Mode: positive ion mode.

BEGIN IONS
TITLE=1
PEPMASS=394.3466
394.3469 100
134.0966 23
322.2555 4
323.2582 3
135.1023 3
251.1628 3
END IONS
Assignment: Tentatively DODPA, CC(C)(C)CC(C)(C)c1ccc(Nc2ccc(C(C)(C)CC(C)(C)C)cc2)cc1 (C28H43N, [M+H]+). A better scan would help confirm this. Confidence 0.64. RT 12.1 min.
Peak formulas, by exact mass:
  134.0966 C9H12N+
  394.3469 C28H44N+ precursor
Candidates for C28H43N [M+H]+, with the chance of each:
  DODPA, CC(C)(C)CC(C)(C)c1ccc(Nc2ccc(C(C)(C)CC(C)(C)C)cc2)cc1, p=64%
  not listed, p=36%

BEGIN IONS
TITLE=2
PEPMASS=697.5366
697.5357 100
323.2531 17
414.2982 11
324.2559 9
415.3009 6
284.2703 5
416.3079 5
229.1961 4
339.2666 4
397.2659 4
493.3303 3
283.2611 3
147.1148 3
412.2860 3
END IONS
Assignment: Ion formula probably C42H74NaO6+. A better scan would help confirm this. RT 12.1 min.

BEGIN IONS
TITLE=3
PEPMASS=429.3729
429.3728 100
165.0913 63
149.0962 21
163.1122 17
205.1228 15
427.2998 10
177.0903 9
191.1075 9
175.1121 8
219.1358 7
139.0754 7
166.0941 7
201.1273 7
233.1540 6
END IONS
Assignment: Composition C29H49O2+; not identified further. Class: Prenol lipids. A better scan would help confirm this. Confidence 0.94. RT 12.2 min.
Peak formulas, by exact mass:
  139.0754 C8H11O2+
  149.0962 C10H13O+
  163.1122 C11H15O+
  165.0913 C10H13O2+
  175.1121 C12H15O+
  177.0903 C11H13O2+
  191.1075 C12H15O2+
  201.1273 C14H17O+
  205.1228 C13H17O2+
  233.1540 C15H21O2+
  429.3728 C29H49O2+ precursor

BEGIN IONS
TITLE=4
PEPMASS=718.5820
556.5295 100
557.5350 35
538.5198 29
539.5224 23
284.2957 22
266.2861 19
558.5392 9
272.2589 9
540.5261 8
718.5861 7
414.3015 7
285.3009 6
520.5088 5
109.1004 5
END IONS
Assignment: Tentatively the lipid HexCer 34:0;O3 (C40H79NO9, [M+H]+). Confidence 0.57. RT 12.2 min.
Peak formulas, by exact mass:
  109.1004 C8H13+
  272.2589 C16H34NO2+
  284.2957 C18H38NO+
  520.5088 C34H66NO2+
  538.5198 C34H68NO3+
  556.5295 C34H70NO4+
  718.5861 C40H80NO9+ precursor

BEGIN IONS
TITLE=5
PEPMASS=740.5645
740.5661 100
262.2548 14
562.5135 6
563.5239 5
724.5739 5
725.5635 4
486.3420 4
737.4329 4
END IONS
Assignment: Ion formula probably C42H78NO9+. A better scan would help confirm this. RT 12.2 min.

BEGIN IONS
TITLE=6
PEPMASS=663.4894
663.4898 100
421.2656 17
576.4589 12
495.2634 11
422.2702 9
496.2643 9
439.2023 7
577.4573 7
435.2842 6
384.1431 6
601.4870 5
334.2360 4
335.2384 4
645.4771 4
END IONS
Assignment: Composition C36H68N2NaO7+; not identified further. A better scan would help confirm this. RT 12.4 min.

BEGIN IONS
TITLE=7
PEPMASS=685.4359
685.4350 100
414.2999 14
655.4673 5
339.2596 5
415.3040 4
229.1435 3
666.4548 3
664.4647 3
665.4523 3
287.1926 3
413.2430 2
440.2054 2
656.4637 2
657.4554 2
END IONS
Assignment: Ion formula probably C42H63NaO4P+. Another ion of the same compound would help confirm this. RT 12.4 min.

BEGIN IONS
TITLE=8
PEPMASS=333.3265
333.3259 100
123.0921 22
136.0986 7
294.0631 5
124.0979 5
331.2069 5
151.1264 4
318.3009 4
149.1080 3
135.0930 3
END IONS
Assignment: [M]+ of C22H41N2; a weak lead is N,N-dimethyl-1-pentadecylpyridin-1-ium-4-amine, CCCCCCCCCCCCCCC[n+]1ccc(N(C)C)cc1 or something close to it. A better scan would help confirm this. Confidence 0.68. RT 12.4 min.
Peak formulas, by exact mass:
  123.0921 C7H11N2+
  136.0986 C8H12N2+•
  149.1080 C9H13N2+
  333.3259 C22H41N2+ precursor
Candidates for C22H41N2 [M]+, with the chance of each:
  N,N-dimethyl-1-pentadecylpyridin-1-ium-4-amine, CCCCCCCCCCCCCCC[n+]1ccc(N(C)C)cc1, p=68%
  not listed, p=32%

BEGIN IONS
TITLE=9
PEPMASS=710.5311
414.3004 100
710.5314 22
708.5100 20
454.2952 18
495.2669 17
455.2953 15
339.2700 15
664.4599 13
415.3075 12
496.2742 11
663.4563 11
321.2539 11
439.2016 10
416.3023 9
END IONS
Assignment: Ion formula probably C42H73NNaO6+. Class: Steroids and steroid derivatives. A better scan would help confirm this. Confidence 0.73. RT 12.4 min.
Peak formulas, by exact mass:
  339.2700 C24H35O+
  414.3004 C26H40NO3+
  454.2952 C26H41NNaO4+
  710.5314 C42H73NNaO6+ precursor
Candidates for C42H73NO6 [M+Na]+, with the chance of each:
  CCCCCCCCCCCCCCCC(=O)OC1CCC2(C)C(CCC3C2CC(O)C2(C)C(C(C)CCC(=O)NCC(=O)O)CCC32)C1, p=15%
  CCCCCCCCCCCCCCCC(=O)OC1CCC2(C)C(C1)CC(O)C1C2CCC2(C)C(C(C)CCC(=O)NCC(=O)O)CCC12 (in silico), p=5%
  not listed, p=80%

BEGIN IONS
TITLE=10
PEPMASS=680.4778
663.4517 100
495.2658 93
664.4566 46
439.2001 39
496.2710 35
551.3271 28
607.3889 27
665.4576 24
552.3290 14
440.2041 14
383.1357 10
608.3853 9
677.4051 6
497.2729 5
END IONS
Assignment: Likely Tris(2,4-di-tert-butylphenyl)phosphate, CC(C)(C)c1ccc(OP(=O)(Oc2ccc(C(C)(C)C)cc2C(C)(C)C)Oc2ccc(C(C)(C)C)cc2C(C)(C)C)c(C(C)(C)C)c1 (C42H63O4P, [M+NH4]+). Class: Organic phosphoric acids and derivatives. Confidence 0.78. RT 12.4 min.
Peak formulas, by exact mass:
  495.2658 C30H40O4P+
  551.3271 C34H48O4P+
  607.3889 C38H56O4P+
  608.3853 C37H55NO4P+
  663.4517 C42H64O4P+
Candidates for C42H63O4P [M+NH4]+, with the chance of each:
  Tris(2,4-di-tert-butylphenyl)phosphate, CC(C)(C)c1ccc(OP(=O)(Oc2ccc(C(C)(C)C)cc2C(C)(C)C)Oc2ccc(C(C)(C)C)cc2C(C)(C)C)c(C(C)(C)C)c1, p=78%
  not listed, p=22%

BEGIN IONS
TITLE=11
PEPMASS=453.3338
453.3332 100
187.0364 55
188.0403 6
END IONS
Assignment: Composition C28H46NaO3+; not identified further. Another ion of the same compound would help confirm this. Confidence 0.95. RT 12.4 min.
Peak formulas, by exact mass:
  187.0364 C9H8NaO3+
  453.3332 C28H46NaO3+ precursor

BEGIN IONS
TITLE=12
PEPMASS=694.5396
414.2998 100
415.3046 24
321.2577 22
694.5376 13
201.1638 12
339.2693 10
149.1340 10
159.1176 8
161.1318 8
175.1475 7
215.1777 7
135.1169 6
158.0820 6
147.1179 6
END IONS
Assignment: [M+H-H2O]+ of C44H73NO6; a weak lead is CCCCCC=CCC=CCCCCCCCC(=O)OC1CCC2(C)C(CCC3C2CC(O)C2(C)C(C(C)CCC(=O)NCC(=O)O)CCC32)C1 or something close to it. Confidence 0.56. RT 12.5 min.
Peak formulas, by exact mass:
  135.1169 C10H15+
  158.0820 C7H12NO3+
  159.1176 C12H15+
  161.1318 C12H17+
  175.1475 C13H19+
  201.1638 C15H21+
  321.2577 C24H33+
  339.2693 C24H35O+
  414.2998 C26H40NO3+
  694.5376 C44H72NO5+ precursor
Candidates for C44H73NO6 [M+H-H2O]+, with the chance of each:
  CCCCCC=CCC=CCCCCCCCC(=O)OC1CCC2(C)C(CCC3C2CC(O)C2(C)C(C(C)CCC(=O)NCC(=O)O)CCC32)C1, p=56%
  not listed, p=44%

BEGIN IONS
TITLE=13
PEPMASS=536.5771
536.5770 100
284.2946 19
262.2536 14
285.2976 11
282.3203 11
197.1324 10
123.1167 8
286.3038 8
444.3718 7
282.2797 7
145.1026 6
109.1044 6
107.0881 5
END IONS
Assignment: Ion formula probably C36H74NO+. RT 12.5 min.

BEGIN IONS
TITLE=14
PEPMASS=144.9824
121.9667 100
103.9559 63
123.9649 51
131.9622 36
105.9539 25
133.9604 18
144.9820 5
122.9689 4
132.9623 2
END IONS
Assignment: Likely inorganic or metal-containing ion. Confidence 0.80. RT 12.6 min.

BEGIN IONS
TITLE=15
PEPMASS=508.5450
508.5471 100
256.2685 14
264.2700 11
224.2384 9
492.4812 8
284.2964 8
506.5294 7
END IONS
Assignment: Ion formula probably C34H70NO+. RT 12.6 min.

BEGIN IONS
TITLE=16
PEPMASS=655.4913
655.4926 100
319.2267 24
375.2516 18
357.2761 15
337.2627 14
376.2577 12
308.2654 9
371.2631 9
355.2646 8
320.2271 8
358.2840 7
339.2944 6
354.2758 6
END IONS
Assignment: Ion formula probably C39H68NaO6+. A better scan would help confirm this. Confidence 0.70. RT 12.6 min.
Peak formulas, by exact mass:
  319.2267 C20H31O3+
  355.2646 C24H35O2+
  357.2761 C22H38NaO2+
  655.4926 C39H68NaO6+ precursor

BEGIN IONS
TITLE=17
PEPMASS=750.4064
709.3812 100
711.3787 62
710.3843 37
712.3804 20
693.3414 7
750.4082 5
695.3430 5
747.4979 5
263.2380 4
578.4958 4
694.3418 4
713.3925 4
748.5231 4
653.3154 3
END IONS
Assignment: Formula candidates: C39H60NO13+ (63% of fragment height). RT 12.7 min.

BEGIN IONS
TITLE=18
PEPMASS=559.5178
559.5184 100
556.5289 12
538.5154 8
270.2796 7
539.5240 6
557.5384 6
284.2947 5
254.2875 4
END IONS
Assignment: Composition C34H68N2NaO2+; not identified further. Another ion of the same compound would help confirm this. RT 12.7 min.

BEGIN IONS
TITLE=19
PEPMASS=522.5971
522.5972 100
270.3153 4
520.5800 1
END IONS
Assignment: Composition C36H76N+; not identified further. A better scan would help confirm this. Confidence 0.91. RT 12.7 min.
Peak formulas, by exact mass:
  270.3153 C18H40N+
  522.5972 C36H76N+ precursor

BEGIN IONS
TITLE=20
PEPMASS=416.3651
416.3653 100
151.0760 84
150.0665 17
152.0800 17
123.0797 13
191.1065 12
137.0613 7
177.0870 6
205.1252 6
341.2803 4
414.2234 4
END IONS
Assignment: By mass alone: 151.0760 C9H11O2+. Formula candidates: C24H51NO2P+ (45% of fragment height). RT 12.7 min.

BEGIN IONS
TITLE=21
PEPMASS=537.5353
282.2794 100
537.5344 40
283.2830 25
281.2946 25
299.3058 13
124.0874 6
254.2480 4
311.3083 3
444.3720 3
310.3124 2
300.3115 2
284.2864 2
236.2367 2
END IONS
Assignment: [M+H]+ of C34H68N2O2; a weak lead is N-[2-(hexadecanoylamino)ethyl]hexadecanamide, CCCCCCCCCCCCCCCC(=O)NCCNC(=O)CCCCCCCCCCCCCCC or something close to it. Class: Fatty Acyls. Confidence 0.68. RT 12.7 min.
Peak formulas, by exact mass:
  281.2946 C18H37N2+
  282.2794 C18H36NO+
  299.3058 C18H39N2O+
  537.5344 C34H69N2O2+ precursor
Candidates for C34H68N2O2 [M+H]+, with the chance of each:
  N-[2-(hexadecanoylamino)ethyl]hexadecanamide, CCCCCCCCCCCCCCCC(=O)NCCNC(=O)CCCCCCCCCCCCCCC, p=68%
  not listed, p=32%

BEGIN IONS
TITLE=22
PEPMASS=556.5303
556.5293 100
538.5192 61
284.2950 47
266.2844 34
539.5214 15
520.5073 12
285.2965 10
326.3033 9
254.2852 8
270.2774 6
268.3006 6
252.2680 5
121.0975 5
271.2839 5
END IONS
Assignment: Probably Cer 34:0;O3, C34H69NO4, as [M+H]+. Confidence 0.84. RT 12.8 min.
Peak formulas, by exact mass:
  252.2680 C17H34N+
  254.2852 C17H36N+
  266.2844 C18H36N+
  268.3006 C18H38N+
  284.2950 C18H38NO+
  520.5073 C34H66NO2+
  538.5192 C34H68NO3+
  556.5293 C34H70NO4+ precursor

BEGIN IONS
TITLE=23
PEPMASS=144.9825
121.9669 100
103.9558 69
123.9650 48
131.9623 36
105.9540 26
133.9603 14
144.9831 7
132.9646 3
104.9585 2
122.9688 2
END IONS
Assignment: Likely inorganic or metal-containing ion. Confidence 0.80. RT 13.2 min.

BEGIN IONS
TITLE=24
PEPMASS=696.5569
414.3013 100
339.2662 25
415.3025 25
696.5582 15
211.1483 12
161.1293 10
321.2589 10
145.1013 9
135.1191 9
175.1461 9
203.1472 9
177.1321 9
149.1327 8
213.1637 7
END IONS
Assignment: Ion formula probably C44H74NO5+. Another ion of the same compound would help confirm this. Confidence 0.80. RT 13.2 min.
Peak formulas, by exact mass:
  145.1013 C11H13+
  149.1327 C11H17+
  211.1483 C16H19+
  213.1637 C16H21+
  321.2589 C24H33+
  339.2662 C24H35O+
  414.3013 C26H40NO3+
  696.5582 C44H74NO5+ precursor

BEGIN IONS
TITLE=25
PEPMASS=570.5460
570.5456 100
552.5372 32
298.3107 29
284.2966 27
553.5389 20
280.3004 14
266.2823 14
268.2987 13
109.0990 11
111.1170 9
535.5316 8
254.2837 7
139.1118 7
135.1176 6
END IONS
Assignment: Probably Cer 35:0;O3, C35H71NO4, as [M+H]+. RT 13.3 min.

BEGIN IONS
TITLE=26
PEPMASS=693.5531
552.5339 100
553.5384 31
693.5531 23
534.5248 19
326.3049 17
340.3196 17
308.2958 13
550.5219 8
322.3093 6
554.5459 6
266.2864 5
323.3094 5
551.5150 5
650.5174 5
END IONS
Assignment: Probably PE-Cer 35:0;O3, C37H77N2O7P, as [M+H]+. Confidence 0.89. RT 13.6 min.
Peak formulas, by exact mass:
  308.2958 C20H38NO+
  322.3093 C21H40NO+
  326.3049 C20H40NO2+
  340.3196 C21H42NO2+
  534.5248 C35H68NO2+
  550.5219 C35H68NO3+
  551.5150 C34H67N2O3+
  552.5339 C35H70NO3+
  693.5531 C37H78N2O7P+ precursor

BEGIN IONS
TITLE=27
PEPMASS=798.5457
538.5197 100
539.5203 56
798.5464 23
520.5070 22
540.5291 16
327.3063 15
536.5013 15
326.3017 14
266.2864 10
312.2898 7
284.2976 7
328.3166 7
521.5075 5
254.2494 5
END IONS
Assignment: Probably PI-Cer 34:0;O3, C40H80NO12P, as [M+H]+. Confidence 0.73. RT 13.6 min.
Peak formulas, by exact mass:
  312.2898 C19H38NO2+
  327.3063 C24H39+
  520.5070 C34H66NO2+
  536.5013 C34H66NO3+
  538.5197 C34H68NO3+
  539.5203 C38H67O+
  798.5464 C40H81NO12P+ precursor

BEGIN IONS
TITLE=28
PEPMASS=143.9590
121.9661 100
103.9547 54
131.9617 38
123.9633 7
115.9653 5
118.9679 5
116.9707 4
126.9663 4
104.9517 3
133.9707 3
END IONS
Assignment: Likely inorganic or metal-containing ion. Confidence 0.80. RT 13.7 min.

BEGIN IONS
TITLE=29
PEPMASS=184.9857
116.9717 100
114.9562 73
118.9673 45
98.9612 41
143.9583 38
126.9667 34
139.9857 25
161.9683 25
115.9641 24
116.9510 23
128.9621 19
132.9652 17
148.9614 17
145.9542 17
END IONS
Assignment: Likely inorganic or metal-containing ion. Confidence 0.80. RT 13.7 min.

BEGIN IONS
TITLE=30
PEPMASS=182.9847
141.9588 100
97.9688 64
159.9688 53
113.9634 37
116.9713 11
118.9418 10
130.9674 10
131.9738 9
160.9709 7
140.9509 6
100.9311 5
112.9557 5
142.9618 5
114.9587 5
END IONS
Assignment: Likely inorganic or metal-containing ion. Confidence 0.80. RT 13.9 min.

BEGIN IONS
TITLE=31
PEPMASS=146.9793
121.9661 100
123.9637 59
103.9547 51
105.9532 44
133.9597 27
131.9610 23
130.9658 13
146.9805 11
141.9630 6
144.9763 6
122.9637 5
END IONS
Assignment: Likely inorganic or metal-containing ion. Confidence 0.80. RT 13.9 min.

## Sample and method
Source: Homo sapiens
MS platform: maXis
Study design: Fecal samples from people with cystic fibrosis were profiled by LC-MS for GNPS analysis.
Sample: material: feces; clinical group: cystic fibrosis
Study: CF Fecal study
